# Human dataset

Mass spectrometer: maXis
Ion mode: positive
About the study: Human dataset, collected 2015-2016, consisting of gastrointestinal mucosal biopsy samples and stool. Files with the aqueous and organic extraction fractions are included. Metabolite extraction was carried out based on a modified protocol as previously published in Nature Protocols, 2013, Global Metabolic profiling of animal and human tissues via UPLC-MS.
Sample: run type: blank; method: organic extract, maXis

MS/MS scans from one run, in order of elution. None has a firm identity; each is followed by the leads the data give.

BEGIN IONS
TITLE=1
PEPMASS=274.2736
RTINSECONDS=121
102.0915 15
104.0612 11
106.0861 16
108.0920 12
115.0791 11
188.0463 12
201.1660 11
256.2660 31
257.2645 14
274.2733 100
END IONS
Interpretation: Tentative composition C16H36NO2+.

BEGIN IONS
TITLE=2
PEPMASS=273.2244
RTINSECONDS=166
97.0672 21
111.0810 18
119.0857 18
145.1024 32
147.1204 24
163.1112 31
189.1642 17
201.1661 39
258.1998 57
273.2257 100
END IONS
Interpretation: Unassigned.

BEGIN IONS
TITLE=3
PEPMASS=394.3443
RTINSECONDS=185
116.9831 3
134.0960 24 C9H12N+
135.1031 7
158.9956 4
173.0097 3
199.0285 3
209.0823 3
282.2166 4
322.2516 9 C23H32N+ loss of C5H12
394.3442 100 C28H44N+ precursor
END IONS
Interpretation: Tentatively DODPA, CC(C)(C)CC(C)(C)c1ccc(Nc2ccc(C(C)(C)CC(C)(C)C)cc2)cc1 or a related isomer (C28H43N, [M+H]+).
Possible structures for C28H43N [M+H]+ (probability): DODPA, CC(C)(C)CC(C)(C)c1ccc(Nc2ccc(C(C)(C)CC(C)(C)C)cc2)cc1: 0.21; something else: 0.79

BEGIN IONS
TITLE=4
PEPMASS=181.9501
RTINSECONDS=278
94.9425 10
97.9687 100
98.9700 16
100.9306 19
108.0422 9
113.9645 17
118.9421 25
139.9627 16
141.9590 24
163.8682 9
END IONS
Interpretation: Likely inorganic or metal-containing ion.

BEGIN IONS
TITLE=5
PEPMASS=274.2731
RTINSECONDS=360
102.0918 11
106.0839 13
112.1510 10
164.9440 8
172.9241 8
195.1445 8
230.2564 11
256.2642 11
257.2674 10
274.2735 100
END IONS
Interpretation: Tentative composition C16H36NO2+.

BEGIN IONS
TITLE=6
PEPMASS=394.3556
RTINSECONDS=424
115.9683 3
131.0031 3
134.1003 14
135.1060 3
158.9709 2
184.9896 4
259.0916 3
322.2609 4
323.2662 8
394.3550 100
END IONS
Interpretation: No confident match or formula.

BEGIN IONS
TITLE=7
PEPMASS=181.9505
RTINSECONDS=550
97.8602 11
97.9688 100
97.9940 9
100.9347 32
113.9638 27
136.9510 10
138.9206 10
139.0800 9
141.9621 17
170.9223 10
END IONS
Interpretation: Likely inorganic or metal-containing ion.

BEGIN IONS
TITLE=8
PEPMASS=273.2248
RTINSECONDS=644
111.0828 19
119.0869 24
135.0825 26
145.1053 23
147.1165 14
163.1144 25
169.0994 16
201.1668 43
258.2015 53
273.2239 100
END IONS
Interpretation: Tentative formulas, best first: C16H33OS+, score 0.23.
